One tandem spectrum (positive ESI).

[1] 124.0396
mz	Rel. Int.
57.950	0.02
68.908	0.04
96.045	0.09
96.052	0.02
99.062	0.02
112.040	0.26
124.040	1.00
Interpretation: Tentative composition C6H6NO2+. Elutes at 1.9 min.
Fragment ions: 124.040: C6H6NO2+ (precursor); 96.045: C5H6NO+

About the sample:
Source: Mus musculus
MS platform: Q Exactive
Preparation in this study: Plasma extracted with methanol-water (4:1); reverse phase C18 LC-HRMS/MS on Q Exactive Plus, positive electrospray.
Run details: health: healthy; material: blood plasma; extract: methanol-water (4:1); strain: C57Bl/6j; method: C18 positive, Q Exactive Plus; treatment: prebiotic
Study: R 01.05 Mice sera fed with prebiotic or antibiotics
